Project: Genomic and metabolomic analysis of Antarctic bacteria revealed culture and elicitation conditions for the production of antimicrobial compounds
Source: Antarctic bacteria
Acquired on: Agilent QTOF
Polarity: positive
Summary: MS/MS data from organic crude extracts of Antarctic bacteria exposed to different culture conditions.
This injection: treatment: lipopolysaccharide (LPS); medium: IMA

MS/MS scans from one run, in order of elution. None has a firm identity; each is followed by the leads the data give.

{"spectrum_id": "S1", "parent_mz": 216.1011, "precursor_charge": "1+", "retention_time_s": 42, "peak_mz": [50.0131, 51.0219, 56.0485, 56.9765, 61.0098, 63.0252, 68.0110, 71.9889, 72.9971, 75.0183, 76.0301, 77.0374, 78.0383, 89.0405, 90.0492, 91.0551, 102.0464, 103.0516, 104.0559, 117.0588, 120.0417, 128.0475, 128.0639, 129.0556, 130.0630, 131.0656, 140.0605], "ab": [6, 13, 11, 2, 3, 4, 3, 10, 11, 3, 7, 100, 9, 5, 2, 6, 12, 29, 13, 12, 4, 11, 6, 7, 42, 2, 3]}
C13H14NO2+; most likely C13H13NO2 as [M+H]+. No structure assigned.
Peak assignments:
- 51.0219 C4H3+
- 56.0485 C3H6N+
- 77.0374 C6H5+
- 91.0551 C7H7+
- 128.0475 C9H6N+ loss of C4H8O2
- 130.0630 C9H8N+ loss of C4H6O2

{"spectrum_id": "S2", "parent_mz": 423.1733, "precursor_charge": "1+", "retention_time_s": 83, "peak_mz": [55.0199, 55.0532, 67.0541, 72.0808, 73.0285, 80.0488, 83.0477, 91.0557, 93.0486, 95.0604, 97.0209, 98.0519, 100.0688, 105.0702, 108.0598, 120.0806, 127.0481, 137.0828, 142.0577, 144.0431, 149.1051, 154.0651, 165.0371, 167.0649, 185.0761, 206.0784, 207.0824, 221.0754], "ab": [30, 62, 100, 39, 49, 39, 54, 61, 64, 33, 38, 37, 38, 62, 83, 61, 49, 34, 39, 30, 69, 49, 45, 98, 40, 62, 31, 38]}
Low-mass fragments fit 120.0806 C8H10N+, 105.0702 C8H9+, 95.0604 C5H7N2+, 73.0285 C3H5O2+, 72.0808 C4H10N+, 55.0532 C4H7+. Possible markers: 120.0806 (phenylalanine immonium).

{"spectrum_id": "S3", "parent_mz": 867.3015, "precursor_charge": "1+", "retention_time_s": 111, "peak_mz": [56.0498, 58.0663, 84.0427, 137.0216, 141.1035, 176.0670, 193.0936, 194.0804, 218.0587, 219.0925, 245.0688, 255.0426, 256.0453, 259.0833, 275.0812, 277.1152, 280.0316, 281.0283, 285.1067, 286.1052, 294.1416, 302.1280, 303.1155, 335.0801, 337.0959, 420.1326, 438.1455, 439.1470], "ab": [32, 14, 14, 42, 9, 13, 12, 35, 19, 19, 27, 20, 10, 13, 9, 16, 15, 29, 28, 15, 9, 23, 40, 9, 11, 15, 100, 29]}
Low-mass fragments fit 58.0663 C3H8N+, 56.0498 C3H6N+.

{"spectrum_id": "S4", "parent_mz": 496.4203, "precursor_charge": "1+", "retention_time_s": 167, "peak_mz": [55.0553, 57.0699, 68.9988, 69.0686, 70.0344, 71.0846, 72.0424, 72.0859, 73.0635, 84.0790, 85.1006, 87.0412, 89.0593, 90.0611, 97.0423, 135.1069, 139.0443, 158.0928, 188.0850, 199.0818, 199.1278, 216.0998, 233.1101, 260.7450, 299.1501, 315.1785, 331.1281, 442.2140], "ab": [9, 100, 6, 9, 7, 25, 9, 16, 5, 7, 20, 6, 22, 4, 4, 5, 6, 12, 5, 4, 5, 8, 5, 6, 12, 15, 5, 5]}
Low-mass fragments fit 89.0593 C4H9O2+, 85.1006 C6H13+, 84.0790 C5H10N+, 71.0846 C5H11+, 69.0686 C5H9+, 57.0699 C4H9+, 55.0553 C4H7+. Possible markers: 89.0593 (polyethylene glycol unit).

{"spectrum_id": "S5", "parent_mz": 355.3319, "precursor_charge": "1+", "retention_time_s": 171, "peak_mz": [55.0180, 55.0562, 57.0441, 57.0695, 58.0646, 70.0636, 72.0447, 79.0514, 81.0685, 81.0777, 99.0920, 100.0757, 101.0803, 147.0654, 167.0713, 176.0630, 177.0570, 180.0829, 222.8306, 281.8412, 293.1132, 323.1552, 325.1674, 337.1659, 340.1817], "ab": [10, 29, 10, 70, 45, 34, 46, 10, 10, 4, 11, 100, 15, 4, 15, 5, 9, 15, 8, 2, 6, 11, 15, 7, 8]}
Low-mass fragments fit 99.0920 C5H11N2+, 72.0447 C3H6NO+, 70.0636 C4H8N+, 58.0646 C3H8N+, 57.0695 C4H9+, 57.0441 C2H5N2+, 55.0180 C3H3O+. Possible markers: 70.0636 (proline immonium). Ranked ion formulas (unconfirmed): C21H43N2O2+ (68% of fragment height).

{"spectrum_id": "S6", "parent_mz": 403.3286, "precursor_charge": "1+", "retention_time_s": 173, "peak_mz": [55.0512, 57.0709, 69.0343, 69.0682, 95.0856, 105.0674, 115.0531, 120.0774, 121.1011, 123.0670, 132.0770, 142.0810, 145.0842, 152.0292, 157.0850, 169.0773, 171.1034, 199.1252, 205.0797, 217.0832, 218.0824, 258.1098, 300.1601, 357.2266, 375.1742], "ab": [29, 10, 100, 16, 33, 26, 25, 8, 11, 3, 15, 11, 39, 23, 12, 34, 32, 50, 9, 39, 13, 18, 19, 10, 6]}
Low-mass fragments fit 121.1011 C9H13+, 95.0856 C7H11+, 69.0682 C5H9+, 57.0709 C4H9+.

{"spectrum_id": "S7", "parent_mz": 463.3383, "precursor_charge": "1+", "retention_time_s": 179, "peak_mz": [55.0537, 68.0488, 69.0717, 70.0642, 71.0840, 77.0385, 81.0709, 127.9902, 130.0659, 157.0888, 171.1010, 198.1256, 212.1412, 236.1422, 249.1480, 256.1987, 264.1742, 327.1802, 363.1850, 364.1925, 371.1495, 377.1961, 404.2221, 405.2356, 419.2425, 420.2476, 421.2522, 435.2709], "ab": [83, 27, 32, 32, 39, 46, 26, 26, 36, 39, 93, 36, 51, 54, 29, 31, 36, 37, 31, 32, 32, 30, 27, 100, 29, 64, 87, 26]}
Low-mass fragments fit 81.0709 C6H9+, 77.0385 C6H5+, 71.0840 C5H11+, 70.0642 C4H8N+, 55.0537 C4H7+. Possible markers: 70.0642 (proline immonium).

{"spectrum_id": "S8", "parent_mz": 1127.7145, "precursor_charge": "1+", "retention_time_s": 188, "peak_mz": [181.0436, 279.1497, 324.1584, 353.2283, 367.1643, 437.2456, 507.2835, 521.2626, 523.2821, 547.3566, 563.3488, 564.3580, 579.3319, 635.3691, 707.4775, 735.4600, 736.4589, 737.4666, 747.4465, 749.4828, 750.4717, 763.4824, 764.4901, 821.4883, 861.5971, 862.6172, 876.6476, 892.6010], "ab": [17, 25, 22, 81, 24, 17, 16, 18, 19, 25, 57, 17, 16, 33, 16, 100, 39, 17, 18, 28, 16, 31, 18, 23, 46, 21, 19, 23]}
No confident match or formula.

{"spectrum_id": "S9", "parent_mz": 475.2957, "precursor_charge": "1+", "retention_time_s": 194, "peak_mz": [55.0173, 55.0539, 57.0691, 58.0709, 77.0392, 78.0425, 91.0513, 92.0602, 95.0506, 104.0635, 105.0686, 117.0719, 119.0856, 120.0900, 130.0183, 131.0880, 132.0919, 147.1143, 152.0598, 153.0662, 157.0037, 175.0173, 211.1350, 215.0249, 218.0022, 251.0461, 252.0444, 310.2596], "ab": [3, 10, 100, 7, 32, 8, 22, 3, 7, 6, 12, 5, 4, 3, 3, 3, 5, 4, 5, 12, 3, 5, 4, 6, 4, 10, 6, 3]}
Best ion formula, uncertain: C28H44O4P+.
Peak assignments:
- 55.0539 C4H7+
- 57.0691 C4H9+
- 77.0392 C6H5+
- 105.0686 C8H9+
- 119.0856 C9H11+
- 153.0662 C5H14O3P+

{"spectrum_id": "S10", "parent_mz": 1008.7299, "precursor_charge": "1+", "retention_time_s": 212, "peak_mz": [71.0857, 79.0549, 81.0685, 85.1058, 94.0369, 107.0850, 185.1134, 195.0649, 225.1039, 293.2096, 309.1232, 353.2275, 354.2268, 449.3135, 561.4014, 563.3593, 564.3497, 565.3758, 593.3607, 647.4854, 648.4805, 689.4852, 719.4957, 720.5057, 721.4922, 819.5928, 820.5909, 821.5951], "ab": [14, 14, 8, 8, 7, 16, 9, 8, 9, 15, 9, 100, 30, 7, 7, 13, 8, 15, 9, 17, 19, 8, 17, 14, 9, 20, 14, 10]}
Low-mass fragments fit 79.0549 C6H7+, 71.0857 C5H11+.
